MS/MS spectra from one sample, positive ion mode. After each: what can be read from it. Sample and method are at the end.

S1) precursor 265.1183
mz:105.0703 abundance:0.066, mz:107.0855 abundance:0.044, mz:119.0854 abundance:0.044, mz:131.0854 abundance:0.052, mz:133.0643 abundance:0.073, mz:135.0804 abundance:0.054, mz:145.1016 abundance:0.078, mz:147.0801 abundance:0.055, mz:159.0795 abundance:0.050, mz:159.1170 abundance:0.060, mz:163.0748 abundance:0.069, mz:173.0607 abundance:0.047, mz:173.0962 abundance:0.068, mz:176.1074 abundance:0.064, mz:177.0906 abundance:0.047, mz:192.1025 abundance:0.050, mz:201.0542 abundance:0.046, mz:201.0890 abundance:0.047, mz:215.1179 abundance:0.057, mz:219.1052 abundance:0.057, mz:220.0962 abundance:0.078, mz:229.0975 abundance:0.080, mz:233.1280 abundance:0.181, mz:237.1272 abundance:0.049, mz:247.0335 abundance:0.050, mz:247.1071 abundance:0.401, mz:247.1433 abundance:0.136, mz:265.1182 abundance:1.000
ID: Composition C13H17N2O4+; not identified further. Eluted at 133 s.

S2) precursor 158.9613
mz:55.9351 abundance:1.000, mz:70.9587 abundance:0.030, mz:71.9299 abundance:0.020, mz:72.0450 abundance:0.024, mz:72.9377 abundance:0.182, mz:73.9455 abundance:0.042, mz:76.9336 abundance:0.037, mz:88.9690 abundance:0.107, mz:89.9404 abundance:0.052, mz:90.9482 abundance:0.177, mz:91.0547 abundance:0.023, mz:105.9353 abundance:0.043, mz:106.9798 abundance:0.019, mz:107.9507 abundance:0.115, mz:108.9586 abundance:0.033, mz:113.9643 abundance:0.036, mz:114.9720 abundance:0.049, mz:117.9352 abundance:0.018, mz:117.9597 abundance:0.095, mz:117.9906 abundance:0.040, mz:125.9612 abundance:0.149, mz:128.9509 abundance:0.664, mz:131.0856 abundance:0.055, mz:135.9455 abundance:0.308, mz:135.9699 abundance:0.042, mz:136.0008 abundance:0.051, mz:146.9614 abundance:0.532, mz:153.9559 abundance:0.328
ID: Reads as inorganic or metal-containing ion. Eluted at 137 s.

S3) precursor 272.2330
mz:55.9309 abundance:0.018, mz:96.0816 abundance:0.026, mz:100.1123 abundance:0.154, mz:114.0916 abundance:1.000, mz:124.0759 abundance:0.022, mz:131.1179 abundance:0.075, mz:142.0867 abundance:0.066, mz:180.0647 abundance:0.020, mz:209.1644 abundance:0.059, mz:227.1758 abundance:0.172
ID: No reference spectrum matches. Ranked ion formulas (unconfirmed): C14H30N3O2+ (79% of fragment height). Top candidate: [M+H]+ of C14H29N3O2. If C14H30N3O2+: peaks explained: 227.1758 C12H23N2O2+, 209.1644 C12H21N2O+, 142.0867 C7H12NO2+, 131.1179 C6H15N2O+, 114.0916 C6H12NO+, 100.1123 C6H14N+. Mass differences fit C2H7N to 227.1758. Eluted at 135 s.

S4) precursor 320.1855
mz:69.0339 abundance:0.016 label:C4H5O+, mz:74.0969 abundance:0.062 label:C4H12N+, mz:83.0857 abundance:0.018 label:C6H11+, mz:84.9649 abundance:0.016, mz:98.0608 abundance:0.013 label:C5H8NO+, mz:164.0703 abundance:0.019 label:C9H10NO2+ (loss of C9H16O2), mz:176.1434 abundance:0.229 label:C12H18N+ (loss of C6H8O4), mz:201.1114 abundance:0.063, mz:218.9975 abundance:0.058, mz:219.0247 abundance:0.021, mz:230.1560 abundance:0.016, mz:242.1175 abundance:0.020 label:C15H16NO2+ (loss of C3H10O2), mz:274.1079 abundance:0.024, mz:275.1392 abundance:0.019, mz:302.1035 abundance:0.026, mz:302.1402 abundance:0.019, mz:302.1750 abundance:0.018 label:C18H24NO3+ (loss of H2O), mz:320.1847 abundance:1.000 label:precursor
ID: Ion formula probably C18H26NO4+. Eluted at 131 s.

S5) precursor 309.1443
mz:119.0852 abundance:0.074 label:C9H11+ (loss of C6H10N2O5), mz:122.0602 abundance:0.069 label:C7H8NO+ (loss of C8H13NO4), mz:124.0755 abundance:0.231 label:C7H10NO+ (loss of C8H11NO4), mz:138.0914 abundance:0.089 label:C8H12NO+ (loss of C7H9NO4), mz:147.0804 abundance:0.093 label:C10H11O+ (loss of C5H10N2O4), mz:157.1019 abundance:0.103 label:C12H13+ (loss of C3H8N2O5), mz:159.0803 abundance:0.099 label:C11H11O+ (loss of C4H10N2O4), mz:161.0961 abundance:0.083 label:C11H13O+ (loss of C4H8N2O4), mz:168.0655 abundance:0.179 label:C8H10NO3+ (loss of C7H11NO2), mz:171.0804 abundance:0.079 label:C12H11O+ (loss of C3H10N2O4), mz:173.0959 abundance:0.102 label:C12H13O+ (loss of C3H8N2O4), mz:175.0755 abundance:0.120 label:C11H11O2+ (loss of C4H10N2O3), mz:189.0912 abundance:0.117 label:C12H13O2+ (loss of C3H8N2O3), mz:201.0909 abundance:0.107 label:C13H13O2+ (loss of C2H8N2O3), mz:203.0694 abundance:0.071, mz:217.0833 abundance:0.082 label:C8H13N2O5+ (loss of C7H8), mz:218.7997 abundance:0.209, mz:220.0964 abundance:0.078 label:C12H14NO3+ (loss of C3H7NO2), mz:246.1118 abundance:0.078, mz:247.1437 abundance:0.114, mz:263.0973 abundance:0.121, mz:263.1384 abundance:0.127, mz:264.1239 abundance:0.076 label:C14H18NO4+ (loss of CH3NO), mz:273.1230 abundance:0.100, mz:277.1180 abundance:0.082, mz:291.0947 abundance:0.154, mz:291.1339 abundance:0.272 label:C15H19N2O4+ (loss of H2O), mz:309.1444 abundance:1.000 label:precursor
ID: Ion C15H21N2O5+, likely [M+H]+ of C15H20N2O5; structure open. Eluted at 136 s.

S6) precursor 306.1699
mz:74.0970 abundance:0.114 label:C4H12N+, mz:84.0072 abundance:0.022, mz:96.0813 abundance:0.123 label:C6H10N+, mz:115.0391 abundance:0.032 label:C5H7O3+ (loss of C12H17NO), mz:143.0844 abundance:0.024, mz:190.0866 abundance:0.063 label:C11H12NO2+ (loss of C6H12O2), mz:214.1226 abundance:0.025 label:C14H16NO+ (loss of C3H8O3), mz:214.1423 abundance:0.026, mz:228.1379 abundance:0.083 label:C15H18NO+ (loss of C2H6O3), mz:233.7518 abundance:0.024, mz:246.1485 abundance:0.025 label:C15H20NO2+ (loss of C2H4O2), mz:256.1334 abundance:0.103 label:C16H18NO2+ (loss of CH6O2), mz:260.1649 abundance:0.050 label:C16H22NO2+ (loss of CH2O2), mz:274.1429 abundance:0.232, mz:288.0887 abundance:0.046, mz:288.1240 abundance:0.061, mz:288.1593 abundance:0.120 label:C17H22NO3+ (loss of H2O), mz:288.1922 abundance:0.027, mz:303.3150 abundance:0.037, mz:306.1690 abundance:1.000 label:precursor
ID: Ion C17H24NO4+, likely [M+H]+ of C17H23NO4; structure open. Eluted at 143 s.

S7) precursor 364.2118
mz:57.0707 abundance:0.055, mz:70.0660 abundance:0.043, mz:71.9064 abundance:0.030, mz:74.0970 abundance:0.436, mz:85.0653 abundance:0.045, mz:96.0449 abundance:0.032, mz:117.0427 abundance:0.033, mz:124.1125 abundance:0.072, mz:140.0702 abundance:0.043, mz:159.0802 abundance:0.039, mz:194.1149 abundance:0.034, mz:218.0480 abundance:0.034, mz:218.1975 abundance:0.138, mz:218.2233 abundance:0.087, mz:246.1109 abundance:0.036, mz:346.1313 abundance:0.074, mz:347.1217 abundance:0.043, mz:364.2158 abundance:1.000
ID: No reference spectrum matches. No confident formula. Low-mass fragments fit 124.1125 C8H14N+, 96.0449 C5H6NO+, 85.0653 C5H9O+, 74.0970 C4H12N+. Eluted at 141 s.

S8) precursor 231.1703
mz:62.0607 abundance:0.379 label:C2H8NO+ (loss of C9H15NO2), mz:79.0548 abundance:0.039, mz:83.0861 abundance:0.043 label:C6H11+ (loss of C5H12N2O3), mz:97.1016 abundance:0.060 label:C7H13+ (loss of C4H10N2O3), mz:107.0858 abundance:0.107 label:C8H11+ (loss of C3H12N2O3), mz:124.1122 abundance:0.115 label:C8H14N+ (loss of C3H9NO3), mz:125.0961 abundance:0.085 label:C8H13O+ (loss of C3H10N2O2), mz:129.0703 abundance:0.028, mz:131.0858 abundance:0.032, mz:135.0808 abundance:0.050 label:C9H11O+ (loss of C2H12N2O2), mz:142.1227 abundance:0.036, mz:143.0857 abundance:0.035, mz:145.1017 abundance:0.025, mz:152.1073 abundance:0.038, mz:153.0905 abundance:0.040, mz:157.0651 abundance:0.027, mz:157.1012 abundance:0.048, mz:170.1176 abundance:0.245 label:C9H16NO2+ (loss of C2H7NO), mz:171.0806 abundance:0.027, mz:185.0962 abundance:0.027, mz:196.1124 abundance:0.024, mz:196.1332 abundance:0.836 label:C11H18NO2+ (loss of H2O + NH3), mz:197.1169 abundance:0.030, mz:203.0700 abundance:0.024, mz:207.9819 abundance:0.070, mz:213.1600 abundance:0.112 label:C11H21N2O2+ (loss of H2O), mz:214.1437 abundance:1.000 label:C11H20NO3+ (loss of NH3), mz:231.1709 abundance:0.042 label:precursor
ID: Tentatively N'-(2-hydroxyethyl)nonanediamide, NC(=O)CCCCCCCC(=O)NCCO (C11H22N2O3, [M+H]+). Eluted at 139 s.
Chance of each structure for C11H22N2O3 [M+H]+: N'-(2-hydroxyethyl)nonanediamide, NC(=O)CCCCCCCC(=O)NCCO 52% | none of these 48%

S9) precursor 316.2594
mz:57.0704 abundance:0.100 label:C4H9+, mz:70.9788 abundance:0.015, mz:74.0614 abundance:0.015, mz:74.0970 abundance:0.841 label:C4H12N+, mz:81.0703 abundance:0.061 label:C6H9+, mz:83.0500 abundance:0.019, mz:98.0967 abundance:0.279 label:C6H12N+, mz:99.0805 abundance:0.050 label:C6H11O+, mz:100.0763 abundance:0.032, mz:111.0442 abundance:0.021, mz:114.0913 abundance:0.017, mz:116.1071 abundance:0.106 label:C6H14NO+, mz:128.0707 abundance:0.075 label:C6H10NO2+ (loss of C10H24N2O), mz:139.0430 abundance:0.017, mz:164.1438 abundance:0.023, mz:180.1022 abundance:0.019, mz:180.1367 abundance:0.018, mz:198.1490 abundance:0.396 label:C11H20NO2+ (loss of C5H14N2O), mz:208.1334 abundance:0.024, mz:219.0463 abundance:0.085, mz:224.0911 abundance:0.020, mz:225.1616 abundance:0.019, mz:226.1437 abundance:1.000, mz:232.1335 abundance:0.017, mz:234.0785 abundance:0.020, mz:243.1710 abundance:0.162 label:C12H23N2O3+ (loss of C4H11N), mz:303.3398 abundance:0.019, mz:314.0053 abundance:0.017
ID: Ion formula probably C16H34N3O3+. Another ion of the same compound would help confirm this. Eluted at 139 s.

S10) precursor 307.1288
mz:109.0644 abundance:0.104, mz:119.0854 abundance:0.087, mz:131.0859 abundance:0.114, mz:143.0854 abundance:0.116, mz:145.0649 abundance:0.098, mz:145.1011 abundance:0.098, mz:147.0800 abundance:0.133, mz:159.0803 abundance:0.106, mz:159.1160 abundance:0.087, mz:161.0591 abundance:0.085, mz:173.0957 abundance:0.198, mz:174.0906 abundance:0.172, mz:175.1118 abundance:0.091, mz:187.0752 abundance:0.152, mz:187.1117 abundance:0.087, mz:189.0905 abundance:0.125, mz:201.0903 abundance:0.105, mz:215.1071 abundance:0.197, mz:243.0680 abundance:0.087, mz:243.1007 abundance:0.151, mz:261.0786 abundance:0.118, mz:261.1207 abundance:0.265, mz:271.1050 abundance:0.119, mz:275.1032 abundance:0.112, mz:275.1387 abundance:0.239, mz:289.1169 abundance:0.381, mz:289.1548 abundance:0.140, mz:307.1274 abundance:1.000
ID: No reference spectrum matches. No confident formula. Mass differences fit CH4O to 275.1032. Low-mass fragments fit 145.1011 C11H13+, 145.0649 C10H9O+, 131.0859 C10H11+, 119.0854 C9H11+. Eluted at 137 s.

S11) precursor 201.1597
mz:55.0549 abundance:0.013, mz:60.0451 abundance:0.044 label:C2H6NO+ (loss of C8H15NO), mz:71.0497 abundance:0.020, mz:72.0451 abundance:0.099 label:C3H6NO+ (loss of C7H15NO), mz:83.0861 abundance:0.048 label:C6H11+ (loss of C4H10N2O2), mz:100.1124 abundance:0.660 label:C6H14N+ (loss of C4H7NO2), mz:102.9485 abundance:0.033, mz:113.9644 abundance:0.014, mz:114.0916 abundance:1.000 label:C6H12NO+ (loss of C4H9NO), mz:114.9485 abundance:0.014, mz:117.1387 abundance:0.024, mz:131.1183 abundance:0.054 label:C6H15N2O+ (loss of C4H6O), mz:132.9588 abundance:0.027, mz:137.9639 abundance:0.016, mz:142.1227 abundance:0.429 label:C8H16NO+ (loss of C2H5NO), mz:145.0641 abundance:0.017, mz:145.1009 abundance:0.020, mz:153.9594 abundance:0.014, mz:155.0856 abundance:0.024, mz:155.9745 abundance:0.158, mz:156.9826 abundance:0.027, mz:159.1492 abundance:0.767 label:C8H19N2O+ (loss of C2H2O), mz:159.9458 abundance:0.020, mz:173.0594 abundance:0.012, mz:173.0966 abundance:0.027, mz:177.9564 abundance:0.129, mz:183.1494 abundance:0.035, mz:201.1596 abundance:0.193 label:precursor
ID: Tentatively N,n'-diacetyl-1,6-diaminohexane, CC(=O)NCCCCCCNC(C)=O (C10H20N2O2, [M+H]+). Eluted at 143 s.
Chance of each structure for C10H20N2O2 [M+H]+: N,n'-diacetyl-1,6-diaminohexane, CC(=O)NCCCCCCNC(C)=O 57% | none of these 43%

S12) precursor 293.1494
mz:109.0650 abundance:0.081 label:C7H9O+ (loss of C8H12N2O3), mz:110.0604 abundance:0.140 label:C6H8NO+ (loss of C9H13NO3), mz:122.0601 abundance:0.146 label:C7H8NO+ (loss of C8H13NO3), mz:124.0755 abundance:0.083 label:C7H10NO+ (loss of C8H11NO3), mz:127.0504 abundance:0.090 label:C5H7N2O2+ (loss of C10H14O2), mz:137.0596 abundance:0.078 label:C8H9O2+ (loss of C7H12N2O2), mz:147.0800 abundance:0.067 label:C10H11O+ (loss of C5H10N2O3), mz:159.0799 abundance:0.107 label:C11H11O+ (loss of C4H10N2O3), mz:161.0963 abundance:0.072 label:C11H13O+ (loss of C4H8N2O3), mz:173.0958 abundance:0.108 label:C12H13O+ (loss of C3H8N2O3), mz:177.0899 abundance:0.069, mz:187.1110 abundance:0.067, mz:201.0907 abundance:0.077 label:C13H13O2+ (loss of C2H8N2O2), mz:202.1229 abundance:0.067 label:C13H16NO+ (loss of C2H5NO3), mz:204.1021 abundance:0.076 label:C12H14NO2+ (loss of C3H7NO2), mz:204.1376 abundance:0.070, mz:205.0845 abundance:0.087, mz:229.0851 abundance:0.074, mz:233.0806 abundance:0.070 label:C13H13O4+ (loss of C2H8N2), mz:233.1280 abundance:0.084, mz:247.0989 abundance:0.117, mz:247.1429 abundance:0.099, mz:257.0905 abundance:0.081, mz:261.1246 abundance:0.070 label:C14H17N2O3+ (loss of CH4O), mz:275.1006 abundance:0.159, mz:275.1385 abundance:0.282, mz:276.1241 abundance:0.107 label:C15H18NO4+ (loss of NH3), mz:293.1505 abundance:1.000 label:precursor
ID: Ion C15H21N2O4+, likely [M+H]+ of C15H20N2O4; structure open. Eluted at 138 s.

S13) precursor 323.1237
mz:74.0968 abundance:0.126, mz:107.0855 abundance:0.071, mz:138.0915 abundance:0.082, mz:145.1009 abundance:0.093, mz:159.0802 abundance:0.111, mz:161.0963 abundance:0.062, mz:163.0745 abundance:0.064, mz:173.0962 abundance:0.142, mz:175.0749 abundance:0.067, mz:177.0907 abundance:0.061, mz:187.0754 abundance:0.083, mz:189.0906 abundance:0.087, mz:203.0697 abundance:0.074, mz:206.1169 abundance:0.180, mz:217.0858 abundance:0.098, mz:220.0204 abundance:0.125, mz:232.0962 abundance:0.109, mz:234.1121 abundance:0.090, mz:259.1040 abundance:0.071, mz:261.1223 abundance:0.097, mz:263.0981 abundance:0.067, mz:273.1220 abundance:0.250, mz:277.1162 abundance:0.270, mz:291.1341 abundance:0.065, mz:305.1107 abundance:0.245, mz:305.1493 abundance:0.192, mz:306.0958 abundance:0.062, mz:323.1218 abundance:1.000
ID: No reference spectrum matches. No confident formula. Low-mass fragments fit 173.0962 C12H13O+, 161.0963 C11H13O+, 138.0915 C8H12NO+, 107.0855 C8H11+, 74.0968 C4H12N+. Eluted at 138 s.

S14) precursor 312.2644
mz:55.0547 abundance:0.026 label:C4H7+, mz:74.0970 abundance:0.147 label:C4H12N+, mz:83.0860 abundance:0.047 label:C6H11+, mz:98.0965 abundance:0.036 label:C6H12N+, mz:100.0759 abundance:0.029 label:C5H10NO+, mz:100.1124 abundance:0.339 label:C6H14N+, mz:111.0438 abundance:0.022 label:C6H7O2+, mz:128.0702 abundance:0.049 label:C6H10NO2+ (loss of C11H24N2), mz:162.0918 abundance:0.024 label:C10H12NO+ (loss of C7H22N2O), mz:168.1746 abundance:0.414 label:C11H22N+ (loss of C6H12N2O2), mz:176.1068 abundance:0.031, mz:185.2011 abundance:0.053 label:C11H25N2+ (loss of C6H9NO2), mz:192.1014 abundance:0.026, mz:206.0810 abundance:0.024, mz:209.1648 abundance:0.061 label:C12H21N2O+ (loss of C5H13NO), mz:219.2745 abundance:0.084, mz:220.0964 abundance:0.030, mz:222.1116 abundance:0.023, mz:227.1741 abundance:0.027, mz:244.2012 abundance:0.045, mz:248.0921 abundance:0.061, mz:262.1055 abundance:0.022, mz:266.1017 abundance:0.029, mz:276.0876 abundance:0.025, mz:294.0967 abundance:0.081, mz:294.1292 abundance:0.029, mz:295.2377 abundance:0.027, mz:312.2638 abundance:1.000 label:precursor
ID: Ion formula probably C17H34N3O2+. Eluted at 129 s.

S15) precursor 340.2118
mz:57.0707 abundance:0.014 label:C4H9+, mz:69.0343 abundance:0.015 label:C4H5O+, mz:74.0970 abundance:0.124 label:C4H12N+, mz:82.0657 abundance:0.015 label:C5H8N+, mz:84.0810 abundance:0.014 label:C5H10N+, mz:96.0810 abundance:0.022 label:C6H10N+, mz:107.0859 abundance:0.016 label:C8H11+, mz:114.0914 abundance:0.018 label:C6H12NO+, mz:119.0858 abundance:0.017 label:C9H11+, mz:133.1020 abundance:0.014 label:C10H13+, mz:145.1016 abundance:0.014 label:C11H13+ (loss of C7H17NO5), mz:156.1025 abundance:0.013 label:C8H14NO2+ (loss of C10H16O3), mz:159.1170 abundance:0.023 label:C12H15+ (loss of C6H15NO5), mz:164.1073 abundance:0.026 label:C10H14NO+ (loss of C8H16O4), mz:220.0978 abundance:0.013, mz:221.1989 abundance:0.018, mz:222.1491 abundance:0.031 label:C13H20NO2+ (loss of C5H10O3), mz:224.1023 abundance:0.012, mz:250.1071 abundance:0.015, mz:264.1593 abundance:0.128 label:C15H22NO3+ (loss of C3H8O2), mz:276.0874 abundance:0.023, mz:282.1703 abundance:0.091 label:C15H24NO4+ (loss of C3H6O), mz:294.0989 abundance:0.025, mz:309.1303 abundance:0.018, mz:322.0938 abundance:0.033, mz:322.1300 abundance:0.021, mz:322.2024 abundance:0.016 label:C18H28NO4+ (loss of H2O), mz:340.2122 abundance:1.000 label:precursor
ID: Ion formula probably C18H30NO5+. Eluted at 142 s.

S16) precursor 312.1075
mz:69.0340 abundance:0.289 label:C4H5O+, mz:74.0970 abundance:1.000 label:C4H12N+, mz:100.0757 abundance:0.235 label:C5H10NO+, mz:110.0599 abundance:0.334 label:C6H8NO+, mz:119.0858 abundance:0.290 label:C9H11+ (loss of C5H7NO7), mz:126.0913 abundance:0.257 label:C7H12NO+ (loss of C7H6O6), mz:138.0911 abundance:0.336 label:C8H12NO+ (loss of C6H6O6), mz:148.0754 abundance:0.230 label:C9H10NO+ (loss of C5H8O6), mz:159.0802 abundance:0.257 label:C11H11O+ (loss of C3H7NO6), mz:177.0919 abundance:0.234 label:C11H13O2+ (loss of C3H5NO5), mz:178.0860 abundance:0.245 label:C10H12NO2+ (loss of C4H6O5), mz:192.0662 abundance:0.249 label:C10H10NO3+ (loss of C4H8O4), mz:204.1021 abundance:0.258 label:C12H14NO2+ (loss of C2H4O5), mz:206.0818 abundance:0.326 label:C11H12NO3+ (loss of C3H6O4), mz:220.0969 abundance:0.392 label:C12H14NO3+ (loss of C2H4O4), mz:234.0761 abundance:0.300 label:C12H12NO4+ (loss of C2H6O3), mz:234.1125 abundance:0.301 label:C13H16NO3+ (loss of CH2O4), mz:234.1475 abundance:0.327, mz:248.0932 abundance:0.353 label:C13H14NO4+ (loss of CH2O2 + H2O), mz:250.1800 abundance:0.732, mz:252.0887 abundance:0.234, mz:252.1232 abundance:0.429, mz:266.1026 abundance:0.667 label:C13H16NO5+ (loss of CH2O2), mz:276.1591 abundance:0.618, mz:294.0979 abundance:0.613 label:C14H16NO6+ (loss of H2O), mz:294.1346 abundance:0.390, mz:294.1685 abundance:0.897, mz:312.1088 abundance:0.504 label:precursor
ID: Ion C14H18NO7+, likely [M+H]+ of C14H17NO7; structure open. Eluted at 135 s.
Chance of each structure for C14H17NO7 [M+H]+: O=C(O)CCC(NC(Cc1ccc(O)cc1)C(=O)O)C(=O)O 12% | none of these 88%

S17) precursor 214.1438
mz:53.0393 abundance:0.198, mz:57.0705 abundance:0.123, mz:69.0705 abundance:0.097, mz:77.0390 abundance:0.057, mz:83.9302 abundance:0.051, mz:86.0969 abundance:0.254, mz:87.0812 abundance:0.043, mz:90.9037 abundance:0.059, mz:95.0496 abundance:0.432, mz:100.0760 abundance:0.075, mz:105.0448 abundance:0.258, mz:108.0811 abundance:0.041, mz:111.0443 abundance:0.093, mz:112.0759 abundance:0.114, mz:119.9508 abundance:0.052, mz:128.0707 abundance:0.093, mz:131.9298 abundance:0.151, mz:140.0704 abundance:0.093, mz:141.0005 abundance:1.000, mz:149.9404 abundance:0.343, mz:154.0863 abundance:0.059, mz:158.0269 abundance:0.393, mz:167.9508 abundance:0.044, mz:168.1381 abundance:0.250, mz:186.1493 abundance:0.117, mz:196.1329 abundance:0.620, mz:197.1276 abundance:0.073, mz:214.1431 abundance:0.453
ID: Composition C11H20NO3+; not identified further. Eluted at 139 s.

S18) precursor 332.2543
mz:57.0706 abundance:0.035, mz:74.0970 abundance:0.396 label:C4H12N+, mz:96.0813 abundance:0.027, mz:100.0761 abundance:0.033, mz:111.0443 abundance:0.030, mz:114.0916 abundance:1.000 label:C6H12NO+, mz:115.0757 abundance:0.010, mz:128.0707 abundance:0.118 label:C6H10NO2+, mz:132.1021 abundance:0.025, mz:206.1173 abundance:0.019, mz:214.1437 abundance:0.059 label:C11H20NO3+ (loss of C5H14N2O), mz:224.1281 abundance:0.044, mz:242.1385 abundance:0.179, mz:259.1651 abundance:0.141 label:C12H23N2O4+ (loss of C4H11N)
ID: Ion formula probably C16H34N3O4+. Eluted at 142 s.

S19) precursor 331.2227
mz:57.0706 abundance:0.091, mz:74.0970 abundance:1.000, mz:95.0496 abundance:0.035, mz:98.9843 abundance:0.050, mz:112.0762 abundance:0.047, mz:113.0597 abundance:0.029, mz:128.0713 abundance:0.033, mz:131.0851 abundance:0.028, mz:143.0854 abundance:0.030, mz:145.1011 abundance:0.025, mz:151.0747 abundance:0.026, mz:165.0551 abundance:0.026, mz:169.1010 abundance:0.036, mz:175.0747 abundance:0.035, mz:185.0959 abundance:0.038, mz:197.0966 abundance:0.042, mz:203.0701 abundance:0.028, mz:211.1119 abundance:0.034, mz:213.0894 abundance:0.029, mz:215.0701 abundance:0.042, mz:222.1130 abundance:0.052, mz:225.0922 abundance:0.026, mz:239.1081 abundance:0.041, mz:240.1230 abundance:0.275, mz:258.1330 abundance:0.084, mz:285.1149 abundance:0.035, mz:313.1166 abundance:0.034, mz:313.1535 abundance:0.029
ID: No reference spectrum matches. Ranked ion formulas (unconfirmed): C16H31N2O5+ (30% of fragment height). Low-mass fragments fit 74.0970 C4H12N+. Eluted at 141 s.

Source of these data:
Source given for the study: environmental samples
Mass spectrometer: Q Exactive
Method: LC-MS/MS positive mode, Q Exactive
Setting: shipboard incubation experiment
Material: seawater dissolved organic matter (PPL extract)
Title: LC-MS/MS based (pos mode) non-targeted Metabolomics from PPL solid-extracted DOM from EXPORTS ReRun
Keywords: dom, EXPORTS, Marine Metabolomics
